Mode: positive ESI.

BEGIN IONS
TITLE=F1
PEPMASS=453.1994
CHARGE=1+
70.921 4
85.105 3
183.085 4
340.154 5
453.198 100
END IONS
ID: Ion formula probably C23H30N2NaO6+. This scan alone may not settle the call. RT = 4.5 min

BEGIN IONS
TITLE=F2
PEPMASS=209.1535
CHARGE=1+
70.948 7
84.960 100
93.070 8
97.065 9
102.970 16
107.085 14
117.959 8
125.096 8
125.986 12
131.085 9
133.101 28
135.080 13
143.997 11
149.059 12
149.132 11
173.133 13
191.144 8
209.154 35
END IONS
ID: The ion is C13H21O2+. This scan alone may not settle the call. Some main peaks are unassigned, so the spectrum may be mixed. RT = 4.7 min

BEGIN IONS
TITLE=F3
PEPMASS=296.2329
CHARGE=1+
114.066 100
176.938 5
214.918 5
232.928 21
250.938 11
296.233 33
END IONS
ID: Low-mass fragments fit 114.066 C4H8N3O+. Ranked ion formulas (unconfirmed): C16H30N3O2+ 0.16. RT = 4.6 min

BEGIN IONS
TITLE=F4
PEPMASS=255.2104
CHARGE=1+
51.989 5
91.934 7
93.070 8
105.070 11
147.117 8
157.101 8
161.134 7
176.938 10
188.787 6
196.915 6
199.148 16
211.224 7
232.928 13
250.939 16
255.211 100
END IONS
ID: The ion is C19H27+. This scan alone may not settle the call. RT = 4.4 min

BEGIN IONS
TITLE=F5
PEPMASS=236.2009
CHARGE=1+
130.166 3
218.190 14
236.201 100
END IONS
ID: Ion C15H26NO+, likely [M+H]+ of C15H25NO; structure open. This scan alone may not settle the call. RT = 4.4 min.
Annotated peaks: 218.190 C15H24N+ (loss of H2O) | 236.201 C15H26NO+ (precursor)

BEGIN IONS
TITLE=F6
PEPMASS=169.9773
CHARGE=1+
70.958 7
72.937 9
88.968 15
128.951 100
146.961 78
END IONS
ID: Likely inorganic or metal-containing ion. RT = 4.6 min

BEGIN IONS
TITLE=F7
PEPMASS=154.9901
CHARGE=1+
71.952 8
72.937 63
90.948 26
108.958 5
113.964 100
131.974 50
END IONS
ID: Likely inorganic or metal-containing ion. RT = 4.5 min

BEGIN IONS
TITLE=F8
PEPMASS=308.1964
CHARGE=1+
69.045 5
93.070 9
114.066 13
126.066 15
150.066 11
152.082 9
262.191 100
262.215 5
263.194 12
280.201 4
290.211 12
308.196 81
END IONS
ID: Precursor loses CH2O2 to 262.191. Ranked ion formulas (unconfirmed): C16H26N3O3+ 0.85. If right, neutral C16H25N3O3, [M+H]+. If C16H26N3O3+: fragments: 262.191 C15H24N3O+, 152.082 C7H10N3O+, 150.066 C7H8N3O+, 126.066 C5H8N3O+, 114.066 C4H8N3O+, 93.070 C7H9+, 69.045 C3H5N2+. RT = 4.4 min

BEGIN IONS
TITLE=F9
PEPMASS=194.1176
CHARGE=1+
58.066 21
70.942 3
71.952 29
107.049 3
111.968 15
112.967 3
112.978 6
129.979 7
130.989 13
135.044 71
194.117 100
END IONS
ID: Ion C11H16NO2+, likely [M]+ of C11H16NO2; structure open. RT = 4.7 min.
Ranked candidates for C11H16NO2 [M]+: (4-carboxyphenyl)methyl-trimethylazanium, C[N+](C)(C)Cc1ccc(C(=O)O)cc1 0.48 | (3-carboxyphenyl)methyl-trimethylazanium, C[N+](C)(C)Cc1cccc(C(=O)O)c1 0.03 | something else 0.49
Annotated peaks: 58.066 C3H8N+ | 107.049 C7H7O+ (loss of C4H9NO) | 135.044 C8H7O2+ (loss of C3H9N) | 194.117 C11H16NO2+ (precursor)

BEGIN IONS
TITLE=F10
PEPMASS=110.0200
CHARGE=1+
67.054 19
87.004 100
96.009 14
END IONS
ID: Probably not a sample metabolite as such: magnesium adduct ion, MgC2H4N3O+. This scan alone may not settle the call. RT = 4.5 min

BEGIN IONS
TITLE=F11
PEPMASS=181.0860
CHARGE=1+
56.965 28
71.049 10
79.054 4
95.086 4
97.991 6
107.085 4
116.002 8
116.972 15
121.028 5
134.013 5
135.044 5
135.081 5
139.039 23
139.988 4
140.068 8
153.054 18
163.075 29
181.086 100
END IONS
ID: Ion C10H13O3+, likely [M+H]+ of C10H12O3; structure open. RT = 4.4 min.
Ranked candidates for C10H12O3 [M+H]+: 1-(2,4-Dihydroxyphenyl)-1-butanone, CCCC(=O)c1ccc(O)cc1O 0.07 | 4-hydroxy-6-[(E)-pent-1-enyl]pyran-2-one, CCCC=Cc1cc(O)cc(=O)o1 0.05 | something else 0.88
Annotated peaks: 71.049 C4H7O+ | 79.054 C6H7+ | 95.086 C7H11+ (loss of C3H2O3) | 107.085 C8H11+ (loss of C2H2O3) | 121.028 C7H5O2+ (loss of C3H8O) | 135.044 C8H7O2+ (loss of C2H6O) | 135.081 C9H11O+ (loss of CH2O2) | 139.039 C7H7O3+ (loss of C3H6) | 153.054 C8H9O3+ (loss of C2H4) | 163.075 C10H11O2+ (loss of H2O) | 181.086 C10H13O3+ (precursor)

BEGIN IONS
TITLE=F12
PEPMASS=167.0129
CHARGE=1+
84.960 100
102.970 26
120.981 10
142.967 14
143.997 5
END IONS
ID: Likely inorganic or metal-containing ion. RT = 4.6 min

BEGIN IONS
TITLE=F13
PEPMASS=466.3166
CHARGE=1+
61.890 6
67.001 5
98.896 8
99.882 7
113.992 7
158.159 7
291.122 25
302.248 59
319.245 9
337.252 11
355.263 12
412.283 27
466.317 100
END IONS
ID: Tentatively glycocholic acid, CC(CCC(=O)NCC(=O)O)C1CCC2C3C(O)CC4CC(O)CCC4(C)C3CC(O)C12C or a related isomer (C26H43NO6, [M+H]+). RT = 4.5 min.
Ranked candidates for C26H43NO6 [M+H]+: glycocholic acid, CC(CCC(=O)NCC(=O)O)C1CCC2C3C(O)CC4CC(O)CCC4(C)C3CC(O)C12C 0.09 | CC(CCC(=O)NCC(=O)O)C1CCC2C3CC(O)C4C(O)CCCC4(C)C3CC(O)C12C 0.08 | CC(CCC=O)C1CCC2C3C(O)CC4CC(O)(NCC(=O)O)CCC4(C)C3CC(O)C12C 0.07 | CC(CCC(=O)NCC(=O)O)C1CCC2C3(O)CCC4CC(O)CCC4(C)C3CC(O)C12C 0.07 | CC(CCC(=O)O)C1CCC2C3C(O)CC4CC(OC(=O)CN)CCC4(C)C3CC(O)C12C 0.06 | something else 0.63
Annotated peaks: 302.248 C20H32NO+ | 337.252 C24H33O+ | 355.263 C24H35O2+ | 412.283 C26H38NO3+ (loss of 3 H2O) | 466.317 C26H44NO6+ (precursor)

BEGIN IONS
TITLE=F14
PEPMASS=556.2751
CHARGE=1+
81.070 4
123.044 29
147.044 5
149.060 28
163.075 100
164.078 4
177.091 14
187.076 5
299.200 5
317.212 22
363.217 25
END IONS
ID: Ion C27H42NO11+, likely [M+NH4]+ of C27H38O11; structure open. RT = 4.5 min.
Annotated peaks: 81.070 C6H9+ | 123.044 C7H7O2+ | 147.044 C9H7O2+ | 149.060 C9H9O2+ | 163.075 C10H11O2+ | 177.091 C11H13O2+ | 187.076 C12H11O2+ | 299.200 C20H27O2+ | 317.212 C20H29O3+ | 363.217 C21H31O5+

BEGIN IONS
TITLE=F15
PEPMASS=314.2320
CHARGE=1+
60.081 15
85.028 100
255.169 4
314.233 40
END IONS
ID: Ion formula probably C17H32NO4+. RT = 4.5 min.
Annotated peaks: 60.081 C3H10N+ | 85.028 C4H5O2+ | 314.233 C17H32NO4+ (precursor)

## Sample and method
Source: Homo sapiens
Mass spectrometer: Q Exactive
Method: C18 positive mode Q Exactive
Clinical group: sleep deprivation
Extract: methanol-water (4:1)
Material: blood plasma
Time: Visit1
Sampling clock time: 23:15
Data set: ONR Primary - Human-Plasma
